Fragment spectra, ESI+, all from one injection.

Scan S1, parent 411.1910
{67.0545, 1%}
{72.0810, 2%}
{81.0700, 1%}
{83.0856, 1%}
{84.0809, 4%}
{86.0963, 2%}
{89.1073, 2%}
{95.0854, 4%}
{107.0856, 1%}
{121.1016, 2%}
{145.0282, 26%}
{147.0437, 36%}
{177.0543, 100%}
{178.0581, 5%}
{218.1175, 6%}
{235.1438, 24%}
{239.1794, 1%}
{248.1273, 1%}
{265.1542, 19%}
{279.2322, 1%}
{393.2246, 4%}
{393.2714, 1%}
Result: Likely COc1cc(C=CC(=O)NCCCCNC(=O)C=Cc2ccc(O)cc2)ccc1O (C23H26N2O5, [M+H]+). Class: Cinnamic acids and derivatives. Observed at 3.7 min.
Chance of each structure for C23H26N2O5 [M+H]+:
  0.71 COc1cc(C=CC(=O)NCCCCNC(=O)C=Cc2ccc(O)cc2)ccc1O
  0.04 Coumaroyl feruloylputrescine, COc1cc(C=CC(=O)N(CCCCN)C(=O)C=Cc2ccc(O)cc2)ccc1O
  0.25 not listed
Peak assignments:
  95.0854 C7H11+
  145.0282 C9H5O2+
  147.0437 C9H7O2+ coumaroyl acylium
  177.0543 C10H9O3+ feruloyl acylium
  218.1175 C13H16NO2+ (piece *CCCCNC(=O)C=Cc1ccc(O)cc1)
  235.1438 C13H19N2O2+ (piece *NCCCCNC(=O)C=Cc1ccc(O)cc1)
  265.1542 C14H21N2O3+

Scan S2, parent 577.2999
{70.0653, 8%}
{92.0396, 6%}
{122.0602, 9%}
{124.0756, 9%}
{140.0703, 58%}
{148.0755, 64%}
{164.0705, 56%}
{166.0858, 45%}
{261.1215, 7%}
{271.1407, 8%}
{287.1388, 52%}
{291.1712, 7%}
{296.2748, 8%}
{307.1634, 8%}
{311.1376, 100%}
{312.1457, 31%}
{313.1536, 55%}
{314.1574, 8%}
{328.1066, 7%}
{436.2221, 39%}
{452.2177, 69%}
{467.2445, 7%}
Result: Tentative composition C32H41N4O6+. Observed at 3.7 min.
Peak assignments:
  70.0653 C4H8N+
  122.0602 C7H8NO+
  124.0756 C7H10NO+
  140.0703 C7H10NO2+
  148.0755 C9H10NO+
  164.0705 C9H10NO2+
  166.0858 C9H12NO2+
  271.1407 C11H19N4O4+
  287.1388 C16H19N2O3+
  291.1712 C16H23N2O3+
  311.1376 C18H19N2O3+
  312.1457 C18H20N2O3+•
  313.1536 C18H21N2O3+
  328.1066 C20H14N3O2+
  436.2221 C25H30N3O4+
  452.2177 C25H30N3O5+

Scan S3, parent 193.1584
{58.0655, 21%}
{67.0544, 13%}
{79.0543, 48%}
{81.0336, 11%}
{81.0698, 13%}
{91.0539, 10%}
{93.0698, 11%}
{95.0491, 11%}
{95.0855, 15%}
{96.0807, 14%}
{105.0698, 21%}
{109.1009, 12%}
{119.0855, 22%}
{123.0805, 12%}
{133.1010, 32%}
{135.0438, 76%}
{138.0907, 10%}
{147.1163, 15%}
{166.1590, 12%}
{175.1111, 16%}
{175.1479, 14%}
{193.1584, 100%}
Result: Ion formula C13H21O+; adduct and structure open. Observed at 3.7 min.
Peak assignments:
  67.0544 C5H7+
  79.0543 C6H7+
  81.0336 C5H5O+
  81.0698 C6H9+
  91.0539 C7H7+
  93.0698 C7H9+
  95.0491 C6H7O+ loss of C7H14
  95.0855 C7H11+ loss of C6H10O
  105.0698 C8H9+ loss of C5H12O
  109.1009 C8H13+ loss of C5H8O
  119.0855 C9H11+ loss of C4H10O
  123.0805 C8H11O+ loss of C5H10
  133.1010 C10H13+ loss of C3H8O
  147.1163 C11H15+ loss of C2H6O
  175.1479 C13H19+ loss of H2O
  193.1584 precursor

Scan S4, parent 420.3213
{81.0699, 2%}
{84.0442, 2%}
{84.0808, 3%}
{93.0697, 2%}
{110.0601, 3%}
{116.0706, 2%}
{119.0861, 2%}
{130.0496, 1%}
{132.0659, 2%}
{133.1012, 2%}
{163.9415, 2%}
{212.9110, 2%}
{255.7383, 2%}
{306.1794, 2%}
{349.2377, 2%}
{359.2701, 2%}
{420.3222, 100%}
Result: Tentative composition C24H42N3O3+. A better scan would help confirm this. Observed at 3.8 min.
Peak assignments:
  81.0699 C6H9+
  84.0442 C4H6NO+
  84.0808 C5H10N+
  93.0697 C7H9+
  110.0601 C6H8NO+
  116.0706 C5H10NO2+
  119.0861 C9H11+
  130.0496 C5H8NO3+
  132.0659 C5H10NO3+
  133.1012 C10H13+
  359.2701 C22H35N2O2+ loss of C2H7NO
  420.3222 precursor

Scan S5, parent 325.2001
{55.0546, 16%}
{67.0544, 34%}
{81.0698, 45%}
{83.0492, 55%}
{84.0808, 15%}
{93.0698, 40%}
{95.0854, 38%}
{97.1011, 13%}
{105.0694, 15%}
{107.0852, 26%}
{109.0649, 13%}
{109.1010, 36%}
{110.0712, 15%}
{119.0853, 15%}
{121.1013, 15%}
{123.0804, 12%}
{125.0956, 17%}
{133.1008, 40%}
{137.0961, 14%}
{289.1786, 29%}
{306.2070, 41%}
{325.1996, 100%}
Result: Mass differences fit 2 H2O to 289.1786. Fragments with one fitting formula: 137.0961 C9H13O+, 133.1008 C10H13+, 123.0804 C8H11O+, 121.1013 C9H13+, 119.0853 C9H11+, 110.0712 C5H8N3+, 109.1010 C8H13+, 109.0649 C7H9O+, 107.0852 C8H11+, 105.0694 C8H9+, 97.1011 C7H13+, 95.0854 C7H11+, 93.0698 C7H9+, 84.0808 C5H10N+, 83.0492 C5H7O+, 81.0698 C6H9+, 67.0544 C5H7+, 55.0546 C4H7+. Often a marker: 110.0712 (histidine immonium), 84.0808 (lysine or pipecolate immonium); isomers are possible. Observed at 3.8 min.

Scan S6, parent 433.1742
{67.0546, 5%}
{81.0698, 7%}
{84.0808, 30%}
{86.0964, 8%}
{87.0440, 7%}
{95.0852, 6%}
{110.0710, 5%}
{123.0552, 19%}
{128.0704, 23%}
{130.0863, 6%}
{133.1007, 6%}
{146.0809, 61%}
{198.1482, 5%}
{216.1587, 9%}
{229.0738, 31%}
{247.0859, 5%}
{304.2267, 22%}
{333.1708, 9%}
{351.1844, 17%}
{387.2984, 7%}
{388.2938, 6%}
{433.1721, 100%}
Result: Tentatively COc1cc(C=CC(=O)NCCCCNC(=O)C=Cc2ccc(O)cc2)ccc1O (C23H26N2O5, [M+Na]+). Class: Cinnamic acids and derivatives. Another ion of the same compound would help confirm this. Observed at 3.8 min.
Peak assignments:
  67.0546 C5H7+
  81.0698 C6H9+
  84.0808 C5H10N+
  86.0964 C5H12N+
  87.0440 C4H7O2+
  95.0852 C7H11+
  123.0552 C6H7N2O+
  128.0704 C6H10NO2+
  130.0863 C6H12NO2+
  133.1007 C10H13+
  146.0809 C6H12NO3+
  198.1482 C11H20NO2+
  229.0738 C14H10N2Na+
  247.0859 C16H11N2O+
  333.1708 C19H25O5+
  433.1721 precursor

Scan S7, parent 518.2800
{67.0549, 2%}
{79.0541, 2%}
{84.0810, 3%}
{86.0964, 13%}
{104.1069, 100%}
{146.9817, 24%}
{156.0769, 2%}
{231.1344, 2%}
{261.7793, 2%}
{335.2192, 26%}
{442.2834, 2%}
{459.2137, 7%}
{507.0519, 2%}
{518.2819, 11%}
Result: Fragments with one fitting formula: 104.1069 C5H14NO+, 86.0964 C5H12N+. Often a marker: 104.1069 (choline); isomers are possible. Observed at 3.8 min.

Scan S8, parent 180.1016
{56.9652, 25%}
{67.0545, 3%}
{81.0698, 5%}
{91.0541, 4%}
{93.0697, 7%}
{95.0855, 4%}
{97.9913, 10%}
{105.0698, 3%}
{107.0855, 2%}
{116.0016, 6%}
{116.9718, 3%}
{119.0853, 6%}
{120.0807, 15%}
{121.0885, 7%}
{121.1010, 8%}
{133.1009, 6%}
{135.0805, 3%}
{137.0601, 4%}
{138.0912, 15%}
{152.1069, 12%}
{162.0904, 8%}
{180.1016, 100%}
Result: Ion formula C10H14NO2+; adduct and structure open. A better scan would help confirm this. Observed at 3.8 min.
Peak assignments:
  67.0545 C5H7+
  81.0698 C6H9+ loss of C4H5NO2
  91.0541 C7H7+ loss of C3H7NO2
  93.0697 C7H9+ loss of C3H5NO2
  95.0855 C7H11+ loss of C3H3NO2
  105.0698 C8H9+ loss of C2H5NO2
  107.0855 C8H11+ loss of C2H3NO2
  119.0853 C9H11+ loss of CH3NO2
  120.0807 C8H10N+ loss of C2H4O2
  121.0885 C8H11N+•
  121.1010 C9H13+ loss of CHNO2
  135.0805 C9H11O+ loss of CH3NO
  137.0601 C8H9O2+ loss of C2H5N
  138.0912 C8H12NO+ loss of C2H2O
  152.1069 C9H14NO+ loss of CO
  162.0904 C10H12NO+ loss of H2O
  180.1016 precursor

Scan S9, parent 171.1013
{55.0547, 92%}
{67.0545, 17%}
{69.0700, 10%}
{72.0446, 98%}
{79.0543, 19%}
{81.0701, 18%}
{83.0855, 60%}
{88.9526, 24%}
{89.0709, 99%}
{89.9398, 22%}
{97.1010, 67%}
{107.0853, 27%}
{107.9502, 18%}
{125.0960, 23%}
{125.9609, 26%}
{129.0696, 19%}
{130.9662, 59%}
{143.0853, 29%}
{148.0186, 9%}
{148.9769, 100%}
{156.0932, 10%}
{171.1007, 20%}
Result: Ion formula C9H15O3+; adduct and structure open. Another ion of the same compound would help confirm this. Observed at 3.8 min.

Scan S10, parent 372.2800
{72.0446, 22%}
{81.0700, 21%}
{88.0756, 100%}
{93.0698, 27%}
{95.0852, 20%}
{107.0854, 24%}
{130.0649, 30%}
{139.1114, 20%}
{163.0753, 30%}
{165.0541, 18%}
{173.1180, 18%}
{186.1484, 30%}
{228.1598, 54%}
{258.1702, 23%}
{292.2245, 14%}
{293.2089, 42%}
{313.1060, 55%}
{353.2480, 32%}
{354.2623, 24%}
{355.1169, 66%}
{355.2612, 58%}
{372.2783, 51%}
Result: Fragments with one fitting formula: 139.1114 C9H15O+, 130.0649 C9H8N+, 107.0854 C8H11+, 95.0852 C7H11+, 93.0698 C7H9+, 88.0756 C4H10NO+, 81.0700 C6H9+, 72.0446 C3H6NO+. Often a marker: 130.0649 (indole methylene); isomers are possible. Observed at 3.8 min.

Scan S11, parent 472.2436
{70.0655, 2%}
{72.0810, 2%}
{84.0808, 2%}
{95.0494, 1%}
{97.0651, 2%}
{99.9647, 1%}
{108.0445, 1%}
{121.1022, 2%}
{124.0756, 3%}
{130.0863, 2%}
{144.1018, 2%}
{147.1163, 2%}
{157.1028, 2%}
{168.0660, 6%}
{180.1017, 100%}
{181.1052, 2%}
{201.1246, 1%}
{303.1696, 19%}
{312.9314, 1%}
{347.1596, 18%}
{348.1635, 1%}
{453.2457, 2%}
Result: Tentative composition C25H34N3O6+. Another ion of the same compound would help confirm this. Observed at 3.8 min.
Peak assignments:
  168.0660 C8H10NO3+
  180.1017 C10H14NO2+
  303.1696 C17H23N2O3+
  347.1596 C18H23N2O5+

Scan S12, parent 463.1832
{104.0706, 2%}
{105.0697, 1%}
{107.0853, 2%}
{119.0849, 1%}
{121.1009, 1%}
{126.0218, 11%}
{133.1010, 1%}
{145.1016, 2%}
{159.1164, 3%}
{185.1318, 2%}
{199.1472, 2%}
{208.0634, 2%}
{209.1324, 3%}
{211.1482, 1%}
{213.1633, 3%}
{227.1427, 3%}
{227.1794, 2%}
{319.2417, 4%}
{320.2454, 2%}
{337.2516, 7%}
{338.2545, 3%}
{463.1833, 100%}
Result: Likely Diferuloyl putrescine, COc1cc(C=CC(=O)NCCCCNC(=O)C=Cc2ccc(O)c(OC)c2)ccc1O (C24H28N2O6, [M+Na]+). Class: Cinnamic acids and derivatives. Another ion of the same compound would help confirm this. Observed at 3.8 min.
Peak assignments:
  104.0706 C4H10NO2+
  105.0697 C8H9+
  107.0853 C8H11+
  119.0849 C9H11+
  121.1009 C9H13+
  133.1010 C10H13+
  145.1016 C11H13+
  159.1164 C12H15+
  185.1318 C14H17+
  199.1472 C15H19+
  208.0634 C13H8N2O+•
  209.1324 C16H17+
  211.1482 C16H19+
  213.1633 C16H21+
  227.1427 C16H19O+
  227.1794 C17H23+
  463.1833 precursor

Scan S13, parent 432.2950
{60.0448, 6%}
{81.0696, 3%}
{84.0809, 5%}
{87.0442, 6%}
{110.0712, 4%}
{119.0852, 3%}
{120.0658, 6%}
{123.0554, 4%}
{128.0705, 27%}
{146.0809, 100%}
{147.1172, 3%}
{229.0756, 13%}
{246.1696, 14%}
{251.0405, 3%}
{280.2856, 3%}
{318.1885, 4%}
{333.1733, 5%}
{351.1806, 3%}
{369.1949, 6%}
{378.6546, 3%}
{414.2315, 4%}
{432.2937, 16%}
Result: Tentative composition C22H42NO7+. A better scan would help confirm this. Observed at 3.8 min.
Peak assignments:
  60.0448 C2H6NO+
  84.0809 C5H10N+
  87.0442 C4H7O2+
  120.0658 C4H10NO3+
  128.0705 C6H10NO2+
  146.0809 C6H12NO3+
  246.1696 C12H24NO4+
  432.2937 precursor

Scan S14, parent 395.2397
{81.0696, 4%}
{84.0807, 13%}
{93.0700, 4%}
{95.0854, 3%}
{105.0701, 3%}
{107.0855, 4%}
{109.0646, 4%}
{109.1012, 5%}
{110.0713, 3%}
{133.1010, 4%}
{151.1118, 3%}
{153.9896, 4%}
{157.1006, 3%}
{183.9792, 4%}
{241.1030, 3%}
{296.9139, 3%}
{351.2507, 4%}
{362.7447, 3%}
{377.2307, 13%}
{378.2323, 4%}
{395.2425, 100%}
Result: Mass differences fit CO2 to 351.2507. Fragments with one fitting formula: 157.1006 C12H13+, 151.1118 C10H15O+, 133.1010 C10H13+, 110.0713 C5H8N3+, 109.1012 C8H13+, 109.0646 C7H9O+, 107.0855 C8H11+, 105.0701 C8H9+, 95.0854 C7H11+, 93.0700 C7H9+, 84.0807 C5H10N+, 81.0696 C6H9+. Often a marker: 110.0713 (histidine immonium), 84.0807 (lysine or pipecolate immonium); isomers are possible. Candidate ion formulas, none certain: C18H31N6O4+ 0.41. Observed at 3.8 min.

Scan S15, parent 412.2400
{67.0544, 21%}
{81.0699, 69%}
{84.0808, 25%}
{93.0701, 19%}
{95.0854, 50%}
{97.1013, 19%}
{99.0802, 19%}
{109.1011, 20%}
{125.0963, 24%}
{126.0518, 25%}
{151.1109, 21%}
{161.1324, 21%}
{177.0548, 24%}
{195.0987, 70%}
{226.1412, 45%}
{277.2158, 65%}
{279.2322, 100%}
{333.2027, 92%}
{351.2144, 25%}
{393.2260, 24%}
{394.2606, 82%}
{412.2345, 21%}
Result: Fragments with one fitting formula: 161.1324 C12H17+, 125.0963 C8H13O+, 109.1011 C8H13+, 99.0802 C6H11O+, 97.1013 C7H13+, 95.0854 C7H11+, 93.0701 C7H9+, 84.0808 C5H10N+, 81.0699 C6H9+, 67.0544 C5H7+. Often a marker: 84.0808 (lysine or pipecolate immonium); isomers are possible. Observed at 3.8 min.

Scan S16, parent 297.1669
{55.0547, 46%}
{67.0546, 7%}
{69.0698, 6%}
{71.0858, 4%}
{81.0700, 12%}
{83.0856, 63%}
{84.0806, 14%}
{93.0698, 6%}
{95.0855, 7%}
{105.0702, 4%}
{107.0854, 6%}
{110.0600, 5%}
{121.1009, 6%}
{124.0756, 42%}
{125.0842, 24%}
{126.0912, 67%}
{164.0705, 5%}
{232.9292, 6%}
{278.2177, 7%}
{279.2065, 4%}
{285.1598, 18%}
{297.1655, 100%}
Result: Fragments with one fitting formula: 126.0912 C7H12NO+, 124.0756 C7H10NO+, 121.1009 C9H13+, 110.0600 C6H8NO+, 107.0854 C8H11+, 105.0702 C8H9+, 95.0855 C7H11+, 93.0698 C7H9+, 84.0806 C5H10N+, 83.0856 C6H11+, 81.0700 C6H9+, 71.0858 C5H11+, 69.0698 C5H9+, 67.0546 C5H7+, 55.0547 C4H7+. Often a marker: 84.0806 (lysine or pipecolate immonium); isomers are possible. Observed at 3.8 min.

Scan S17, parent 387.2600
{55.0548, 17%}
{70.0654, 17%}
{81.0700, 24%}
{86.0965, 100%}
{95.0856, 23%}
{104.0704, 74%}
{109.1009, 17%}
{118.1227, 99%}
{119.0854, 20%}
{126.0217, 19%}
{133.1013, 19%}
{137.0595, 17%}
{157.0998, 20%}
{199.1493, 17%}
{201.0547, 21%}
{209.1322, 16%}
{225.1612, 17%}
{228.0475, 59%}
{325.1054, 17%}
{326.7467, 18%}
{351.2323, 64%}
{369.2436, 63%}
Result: Fragments with one fitting formula: 133.1013 C10H13+, 119.0854 C9H11+, 118.1227 C6H16NO+, 109.1009 C8H13+, 104.0704 C4H10NO2+, 95.0856 C7H11+, 86.0965 C5H12N+, 81.0700 C6H9+, 70.0654 C4H8N+, 55.0548 C4H7+. Often a marker: 86.0965 (leucine or isoleucine immonium), 70.0654 (proline immonium); isomers are possible. Observed at 3.8 min.

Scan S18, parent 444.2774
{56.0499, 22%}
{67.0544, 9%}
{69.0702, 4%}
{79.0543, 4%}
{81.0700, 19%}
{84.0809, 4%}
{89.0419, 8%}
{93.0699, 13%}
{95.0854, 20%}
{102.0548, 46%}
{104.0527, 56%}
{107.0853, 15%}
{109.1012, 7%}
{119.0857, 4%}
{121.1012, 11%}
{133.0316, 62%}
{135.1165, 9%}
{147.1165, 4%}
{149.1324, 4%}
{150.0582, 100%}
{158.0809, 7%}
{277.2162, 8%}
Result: Candidate ion formulas, none certain: C23H42NO5S+ 0.89. Under C23H42NO5S+: fragments: 277.2162 C18H29O2+, 158.0809 C7H12NO3+, 150.0582 C5H12NO2S+, 149.1324 C11H17+, 135.1165 C10H15+, 133.0316 C5H9O2S+, 121.1012 C9H13+, 109.1012 C8H13+, 107.0853 C8H11+, 104.0527 C4H10NS+, 102.0548 C4H8NO2+, 95.0854 C7H11+, 93.0699 C7H9+, 89.0419 C4H9S+, 81.0700 C6H9+, 79.0543 C6H7+, 67.0544 C5H7+, 56.0499 C3H6N+. Observed at 3.8 min.

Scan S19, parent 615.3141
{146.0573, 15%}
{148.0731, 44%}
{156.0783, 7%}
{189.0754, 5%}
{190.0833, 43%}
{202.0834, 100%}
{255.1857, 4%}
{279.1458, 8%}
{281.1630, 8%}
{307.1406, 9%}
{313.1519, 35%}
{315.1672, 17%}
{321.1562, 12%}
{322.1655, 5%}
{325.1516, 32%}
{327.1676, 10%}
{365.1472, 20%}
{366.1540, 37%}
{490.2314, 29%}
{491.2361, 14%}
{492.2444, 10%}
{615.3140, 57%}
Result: Tentatively Urobilinogen, CCC1=C(C)C(Cc2[nH]c(Cc3[nH]c(CC4NC(=O)C(C)=C4CC)c(C)c3CCC(=O)O)c(CCC(=O)O)c2C)NC1=O (C33H44N4O6, [M+Na]+). Class: Tetrapyrroles and derivatives. Observed at 3.9 min.
Chance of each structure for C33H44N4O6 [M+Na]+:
  0.64 Urobilinogen, CCC1=C(C)C(Cc2[nH]c(Cc3[nH]c(CC4NC(=O)C(C)=C4CC)c(C)c3CCC(=O)O)c(CCC(=O)O)c2C)NC1=O
  0.04 CCC1=C(C)C(Cc2[nH]c(Cc3[nH]c(CC4NC(=O)C(CC)=C4C)c(C)c3CCC(=O)O)c(CCC(=O)O)c2C)NC1=O
  0.32 not listed
Peak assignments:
  146.0573 C7H9NNaO+
  148.0731 C7H11NNaO+
  156.0783 C9H11NNa+
  190.0833 C9H13NNaO2+
  202.0834 C10H13NNaO2+
  281.1630 C16H22N2NaO+
  313.1519 C16H22N2NaO3+
  322.1655 C17H24NO5+
  327.1676 C17H24N2NaO3+
  365.1472 C19H22N2NaO4+
  492.2444 C26H35N3NaO5+
  615.3140 precursor

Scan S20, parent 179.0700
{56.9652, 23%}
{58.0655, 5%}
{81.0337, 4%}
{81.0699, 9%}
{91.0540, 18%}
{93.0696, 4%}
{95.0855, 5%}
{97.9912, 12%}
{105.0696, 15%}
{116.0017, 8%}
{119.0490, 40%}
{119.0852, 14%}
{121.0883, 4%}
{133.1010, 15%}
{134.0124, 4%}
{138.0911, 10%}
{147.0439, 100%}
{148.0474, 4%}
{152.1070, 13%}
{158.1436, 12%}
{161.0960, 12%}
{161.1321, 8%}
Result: Tentatively Methyl 4-hydroxycinnamate, COC(=O)C=Cc1ccc(O)cc1 (C10H10O3, [M+H]+). Class: Cinnamic acids and derivatives. A better scan would help confirm this. Observed at 3.9 min.
Chance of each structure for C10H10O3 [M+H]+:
  0.67 Methyl 4-hydroxycinnamate, COC(=O)C=Cc1ccc(O)cc1
  0.33 not listed
Peak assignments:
  81.0337 C5H5O+ loss of C5H6O2
  81.0699 C6H9+ loss of C4H2O3
  91.0540 C7H7+ loss of C3H4O3
  93.0696 C7H9+ loss of C3H2O3
  95.0855 C7H11+ loss of C3O3
  105.0696 C8H9+ loss of C2H2O3
  119.0490 C8H7O+ loss of C2H4O2
  147.0439 C9H7O2+ loss of CH4O

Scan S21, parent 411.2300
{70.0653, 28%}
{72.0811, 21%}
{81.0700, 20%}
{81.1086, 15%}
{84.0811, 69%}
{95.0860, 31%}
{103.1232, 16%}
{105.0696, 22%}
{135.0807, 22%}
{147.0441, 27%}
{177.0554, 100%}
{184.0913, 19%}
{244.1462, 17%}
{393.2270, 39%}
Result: Fragments with one fitting formula: 135.0807 C9H11O+, 105.0696 C8H9+, 103.1232 C5H15N2+, 95.0860 C7H11+, 84.0811 C5H10N+, 81.0700 C6H9+, 72.0811 C4H10N+, 70.0653 C4H8N+. Often a marker: 84.0811 (lysine or pipecolate immonium), 70.0653 (proline immonium); isomers are possible. Observed at 3.9 min.

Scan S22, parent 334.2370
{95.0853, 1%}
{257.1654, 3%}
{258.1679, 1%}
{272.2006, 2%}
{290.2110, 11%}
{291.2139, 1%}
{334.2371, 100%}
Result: Tentative composition C20H32NO3+. A better scan would help confirm this. Observed at 3.9 min.
Peak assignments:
  95.0853 C7H11+
  272.2006 C18H26NO+ loss of C2H6O2
  290.2110 C18H28NO2+ loss of C2H4O
  334.2371 precursor

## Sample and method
Source: Mus musculus
Mass spectrometer: Q Exactive
Preparation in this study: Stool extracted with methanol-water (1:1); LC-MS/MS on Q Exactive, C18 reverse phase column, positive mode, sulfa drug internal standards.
Sample: extract: methanol-water (1:1); time: pre sleep deprivation; material: stool; strain: C57BL/6N; method: C18 reverse phase, positive mode, Q Exactive; latitude and longitude as deposited: 42.06 N, 87.67 W; treatment: BBS (control); sleep: ad libitum
Study: ONR Primary - Stool
Repository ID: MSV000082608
